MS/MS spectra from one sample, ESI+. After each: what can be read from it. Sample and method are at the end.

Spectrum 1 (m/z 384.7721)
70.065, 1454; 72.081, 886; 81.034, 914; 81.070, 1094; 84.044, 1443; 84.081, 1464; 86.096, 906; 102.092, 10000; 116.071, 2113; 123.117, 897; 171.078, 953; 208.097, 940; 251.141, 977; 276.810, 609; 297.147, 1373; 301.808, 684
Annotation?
Small ions: 102.092 C5H12NO+, 86.096 C5H12N+, 84.081 C5H10N+, 84.044 C4H6NO+, 81.034 C5H5O+, 72.081 C4H10N+, 70.065 C4H8N+. tR 3.0 min.

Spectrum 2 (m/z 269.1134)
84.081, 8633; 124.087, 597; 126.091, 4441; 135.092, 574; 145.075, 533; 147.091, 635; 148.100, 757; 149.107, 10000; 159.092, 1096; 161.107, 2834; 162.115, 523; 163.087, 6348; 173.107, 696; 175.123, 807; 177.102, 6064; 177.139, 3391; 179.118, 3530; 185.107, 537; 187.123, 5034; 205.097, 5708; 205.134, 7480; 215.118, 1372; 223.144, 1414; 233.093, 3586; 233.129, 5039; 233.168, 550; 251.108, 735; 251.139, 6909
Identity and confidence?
Likely formula C12H16N2O5 ([M+H]+, ion C12H17N2O5+). Estimated probability 0.78. tR 3.1 min.
Annotated peaks: m/z 84.081 C5H10N+; m/z 126.091 C7H12NO+; m/z 135.092 C8H11N2+; m/z 145.075 C9H9N2+; m/z 147.091 C9H11N2+; m/z 149.107 C9H13N2+; m/z 159.092 C10H11N2+; m/z 161.107 C10H13N2+; m/z 163.087 C9H11N2O+; m/z 173.107 C11H13N2+ loss of CH4O5; m/z 177.102 C10H13N2O+ loss of C2H4O4; m/z 179.118 C10H15N2O+ loss of C2H2O4; m/z 205.097 C11H13N2O2+ loss of CH2O2 + H2O; m/z 233.093 C12H13N2O3+ loss of 2 H2O

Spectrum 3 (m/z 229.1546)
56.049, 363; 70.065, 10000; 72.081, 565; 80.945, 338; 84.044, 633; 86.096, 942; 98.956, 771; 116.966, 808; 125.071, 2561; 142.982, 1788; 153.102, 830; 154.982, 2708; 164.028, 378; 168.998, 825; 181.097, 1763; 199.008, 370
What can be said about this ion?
Likely formula C11H20N2O3 ([M+H]+, ion C11H21N2O3+). Likely class: Carboxylic acids and derivatives. Estimated probability 0.89. tR 3.1 min.
Annotated peaks: m/z 70.065 C4H8N+; m/z 72.081 C4H10N+; m/z 84.044 C4H6NO+; m/z 86.096 C5H12N+; m/z 125.071 C6H9N2O+; m/z 153.102 C8H13N2O+ loss of C3H8O2; m/z 181.097 C9H13N2O2+ loss of C2H8O

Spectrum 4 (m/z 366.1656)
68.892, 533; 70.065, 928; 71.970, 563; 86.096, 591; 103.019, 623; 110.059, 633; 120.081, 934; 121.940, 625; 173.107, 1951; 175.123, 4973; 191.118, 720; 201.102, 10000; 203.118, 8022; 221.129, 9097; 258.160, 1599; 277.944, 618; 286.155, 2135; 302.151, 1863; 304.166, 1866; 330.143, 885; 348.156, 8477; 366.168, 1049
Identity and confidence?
Likely formula C17H23N3O6 ([M+H]+, ion C17H24N3O6+). This scan alone may not settle the call. Estimated probability 0.72. tR 3.1 min.
Candidates for C17H23N3O6 [M+H]+, with the chance of each: 16% CC(N)C(=O)NC(CCC(=O)NC(Cc1ccccc1)C(=O)O)C(=O)O (in silico); 84% not listed
Annotated peaks: m/z 70.065 C4H8N+; m/z 86.096 C5H12N+; m/z 110.059 C6H8NO+; m/z 120.081 C8H10N+; m/z 173.107 C11H13N2+; m/z 175.123 C11H15N2+; m/z 191.118 C11H15N2O+; m/z 201.102 C12H13N2O+; m/z 203.118 C12H15N2O+; m/z 221.129 C12H17N2O2+; m/z 258.160 C15H20N3O+; m/z 286.155 C16H20N3O2+ loss of CH4O4; m/z 302.151 C16H20N3O3+ loss of CH2O2 + H2O; m/z 304.166 C16H22N3O3+ loss of CH2O3; m/z 330.143 C17H20N3O4+ loss of 2 H2O; m/z 348.156 C17H22N3O5+ loss of H2O; m/z 366.168 precursor

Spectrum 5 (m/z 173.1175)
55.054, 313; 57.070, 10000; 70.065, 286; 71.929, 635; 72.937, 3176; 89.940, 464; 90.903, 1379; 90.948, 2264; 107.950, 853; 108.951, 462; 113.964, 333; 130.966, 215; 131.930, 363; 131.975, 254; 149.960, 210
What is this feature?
Best ion formula, uncertain: C9H17O3+. Estimated probability 0.67. tR 3.1 min.
Annotated peaks: m/z 57.070 C4H9+

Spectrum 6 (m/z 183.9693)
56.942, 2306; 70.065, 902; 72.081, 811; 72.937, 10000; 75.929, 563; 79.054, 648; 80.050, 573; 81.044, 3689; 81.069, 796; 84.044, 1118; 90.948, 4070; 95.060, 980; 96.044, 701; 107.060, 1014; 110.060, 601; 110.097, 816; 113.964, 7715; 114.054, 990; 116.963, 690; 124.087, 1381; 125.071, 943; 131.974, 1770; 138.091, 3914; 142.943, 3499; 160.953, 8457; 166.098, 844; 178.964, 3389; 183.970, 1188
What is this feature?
Likely inorganic or metal-containing ion. Estimated probability 0.80. tR 3.2 min.

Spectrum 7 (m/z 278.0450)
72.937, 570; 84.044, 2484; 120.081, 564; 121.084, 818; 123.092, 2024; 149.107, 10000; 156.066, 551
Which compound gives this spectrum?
Small ions: 123.092 C7H11N2+, 84.044 C4H6NO+. tR 3.2 min.

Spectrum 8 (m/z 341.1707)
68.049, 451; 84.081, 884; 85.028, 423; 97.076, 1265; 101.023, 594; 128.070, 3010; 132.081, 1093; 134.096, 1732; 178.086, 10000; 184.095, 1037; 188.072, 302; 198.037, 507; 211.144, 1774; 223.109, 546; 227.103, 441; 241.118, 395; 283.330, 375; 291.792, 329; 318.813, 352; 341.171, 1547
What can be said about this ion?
Best ion formula, uncertain: C16H25N2O6+. Estimated probability 0.80. tR 3.2 min.
Annotated peaks: m/z 68.049 C4H6N+; m/z 84.081 C5H10N+; m/z 85.028 C4H5O2+; m/z 97.076 C5H9N2+; m/z 101.023 C4H5O3+; m/z 128.070 C6H10NO2+; m/z 132.081 C9H10N+; m/z 134.096 C9H12N+; m/z 178.086 C10H12NO2+; m/z 211.144 C11H19N2O2+; m/z 341.171 precursor

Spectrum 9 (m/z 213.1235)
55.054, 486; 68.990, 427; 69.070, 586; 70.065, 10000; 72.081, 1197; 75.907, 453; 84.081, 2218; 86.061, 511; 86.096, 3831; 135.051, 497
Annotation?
Likely formula C10H16N2O3 ([M+H]+, ion C10H17N2O3+). Likely class: Carboxylic acids and derivatives. Estimated probability 0.74. tR 3.2 min.
Candidates for C10H16N2O3 [M+H]+, with the chance of each: 37% Pro-Pro, O=C(O)C1CCCN1C(=O)C1CCCN1; 63% not listed
Annotated peaks: m/z 55.054 C4H7+; m/z 69.070 C5H9+; m/z 70.065 C4H8N+; m/z 72.081 C4H10N+; m/z 84.081 C5H10N+; m/z 86.061 C4H8NO+; m/z 86.096 C5H12N+

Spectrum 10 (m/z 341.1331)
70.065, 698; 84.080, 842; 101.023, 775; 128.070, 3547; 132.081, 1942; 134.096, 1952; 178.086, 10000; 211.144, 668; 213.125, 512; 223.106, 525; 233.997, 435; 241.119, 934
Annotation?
Small ions: 134.096 C9H12N+, 132.081 C9H10N+, 128.070 C6H10NO2+, 101.023 C4H5O3+, 84.080 C5H10N+, 70.065 C4H8N+. tR 3.2 min.

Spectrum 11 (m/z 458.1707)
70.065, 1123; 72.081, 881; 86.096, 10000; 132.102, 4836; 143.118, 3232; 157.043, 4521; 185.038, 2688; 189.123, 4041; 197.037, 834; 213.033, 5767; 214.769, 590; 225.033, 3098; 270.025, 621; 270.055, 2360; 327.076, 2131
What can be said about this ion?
Formula candidates: C18H28N5O7S+, score 0.21. Small ions: 143.118 C7H15N2O+, 132.102 C6H14NO2+, 86.096 C5H12N+, 72.081 C4H10N+, 70.065 C4H8N+. tR 3.3 min.

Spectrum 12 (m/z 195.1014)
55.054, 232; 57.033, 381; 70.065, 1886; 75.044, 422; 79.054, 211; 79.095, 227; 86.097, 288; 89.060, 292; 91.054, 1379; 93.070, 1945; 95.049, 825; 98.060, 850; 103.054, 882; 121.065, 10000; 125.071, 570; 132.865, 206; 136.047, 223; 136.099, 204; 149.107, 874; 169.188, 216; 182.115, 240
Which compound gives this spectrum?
Small ions: 149.107 C9H13N2+, 125.071 C6H9N2O+, 121.065 C8H9O+, 103.054 C8H7+, 95.049 C6H7O+, 93.070 C7H9+, 91.054 C7H7+, 70.065 C4H8N+. tR 3.3 min.

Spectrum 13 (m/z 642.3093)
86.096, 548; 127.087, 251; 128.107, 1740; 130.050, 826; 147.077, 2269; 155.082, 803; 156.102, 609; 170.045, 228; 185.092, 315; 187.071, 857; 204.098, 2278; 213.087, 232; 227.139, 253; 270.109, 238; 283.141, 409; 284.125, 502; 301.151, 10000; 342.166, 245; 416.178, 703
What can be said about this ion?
Small ions: 156.102 C8H14NO2+, 155.082 C7H11N2O2+, 147.077 C5H11N2O3+, 130.050 C5H8NO3+, 128.107 C7H14NO+, 86.096 C5H12N+. tR 3.3 min.

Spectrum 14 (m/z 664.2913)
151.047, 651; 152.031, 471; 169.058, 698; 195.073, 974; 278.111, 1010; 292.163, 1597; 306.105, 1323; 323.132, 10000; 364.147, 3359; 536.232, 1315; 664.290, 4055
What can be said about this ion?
Formula candidates: C28H46N3O15+, score 0.09. tR 3.3 min.

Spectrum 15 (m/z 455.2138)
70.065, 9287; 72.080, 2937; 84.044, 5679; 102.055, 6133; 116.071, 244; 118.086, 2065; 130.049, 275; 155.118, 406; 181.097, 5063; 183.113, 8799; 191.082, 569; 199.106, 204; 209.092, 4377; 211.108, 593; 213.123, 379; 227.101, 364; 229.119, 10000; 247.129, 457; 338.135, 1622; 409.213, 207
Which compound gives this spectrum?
Likely formula C20H30N4O8 ([M+H]+, ion C20H31N4O8+). Likely class: Polypeptides. Estimated probability 0.87. tR 3.3 min.
Candidates for C20H32N4O9 [M+H-H2O]+, with the chance of each: 10% CC(C)C(NC(=O)C(CCC(=O)O)NC(=O)C1CCCN1C(=O)C(N)CCC(=O)O)C(=O)O (in silico); 90% not listed
Annotated peaks: m/z 70.065 C4H8N+; m/z 72.080 C4H10N+; m/z 84.044 C4H6NO+; m/z 102.055 C4H8NO2+; m/z 118.086 C5H12NO2+; m/z 155.118 C8H15N2O+; m/z 181.097 C9H13N2O2+; m/z 183.113 C9H15N2O2+; m/z 191.082 C10H11N2O2+; m/z 209.092 C10H13N2O3+; m/z 211.108 C10H15N2O3+; m/z 229.119 C10H17N2O4+; m/z 247.129 C10H19N2O5+; m/z 338.135 C15H20N3O6+

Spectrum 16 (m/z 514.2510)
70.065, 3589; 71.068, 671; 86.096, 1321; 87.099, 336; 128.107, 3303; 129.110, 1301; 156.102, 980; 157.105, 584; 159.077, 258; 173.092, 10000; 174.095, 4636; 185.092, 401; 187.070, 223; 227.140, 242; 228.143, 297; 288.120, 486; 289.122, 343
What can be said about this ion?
Best ion formula, uncertain: C22H36N5O9+. Another ion of the same compound would help confirm this. Estimated probability 0.76. tR 3.4 min.
Annotated peaks: m/z 70.065 C4H8N+; m/z 86.096 C5H12N+; m/z 128.107 C7H14NO+; m/z 156.102 C8H14NO2+; m/z 173.092 C7H13N2O3+; m/z 185.092 C8H13N2O3+

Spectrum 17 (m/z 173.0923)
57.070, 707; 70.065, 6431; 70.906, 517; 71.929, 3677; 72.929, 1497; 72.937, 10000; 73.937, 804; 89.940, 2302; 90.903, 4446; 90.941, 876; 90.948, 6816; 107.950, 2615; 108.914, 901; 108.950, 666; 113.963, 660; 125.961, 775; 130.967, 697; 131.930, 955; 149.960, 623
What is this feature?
Best ion formula, uncertain: C7H13N2O3+. Another ion of the same compound would help confirm this. Some main peaks are unassigned, so the spectrum may be mixed. tR 3.4 min.

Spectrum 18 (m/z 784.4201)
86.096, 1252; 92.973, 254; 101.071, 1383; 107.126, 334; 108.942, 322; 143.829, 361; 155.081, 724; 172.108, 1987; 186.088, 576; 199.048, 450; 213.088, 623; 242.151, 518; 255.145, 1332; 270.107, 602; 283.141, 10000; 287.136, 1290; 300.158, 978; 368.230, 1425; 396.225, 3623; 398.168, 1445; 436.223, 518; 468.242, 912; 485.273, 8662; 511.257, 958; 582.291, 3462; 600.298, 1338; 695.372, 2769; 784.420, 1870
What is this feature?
Small ions: 172.108 C7H14N3O2+, 155.081 C7H11N2O2+, 101.071 C4H9N2O+, 86.096 C5H12N+. tR 3.4 min.

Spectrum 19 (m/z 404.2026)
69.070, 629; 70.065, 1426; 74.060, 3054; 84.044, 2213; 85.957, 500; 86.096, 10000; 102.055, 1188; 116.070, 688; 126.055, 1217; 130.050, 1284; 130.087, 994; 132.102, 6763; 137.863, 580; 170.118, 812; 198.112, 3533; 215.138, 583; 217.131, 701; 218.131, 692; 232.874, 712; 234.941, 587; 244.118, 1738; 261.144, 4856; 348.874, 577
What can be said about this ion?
Formula candidates: C17H30N3O8+, score 0.44. Small ions: 170.118 C9H16NO2+, 132.102 C6H14NO2+, 126.055 C6H8NO2+, 116.070 C5H10NO2+, 102.055 C4H8NO2+, 86.096 C5H12N+, 84.044 C4H6NO+, 74.060 C3H8NO+, 70.065 C4H8N+, 69.070 C5H9+. tR 3.5 min.

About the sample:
Organism: Amycolatopsis japonicum
MS platform: Orbitrap ID-X
Study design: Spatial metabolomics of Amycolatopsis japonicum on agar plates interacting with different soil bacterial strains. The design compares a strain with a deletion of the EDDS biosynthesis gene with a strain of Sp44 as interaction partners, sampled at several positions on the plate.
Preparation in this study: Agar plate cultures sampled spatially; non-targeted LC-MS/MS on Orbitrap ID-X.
Setting: agar plate
Genotype: EDDS gene deletion mutant
Study: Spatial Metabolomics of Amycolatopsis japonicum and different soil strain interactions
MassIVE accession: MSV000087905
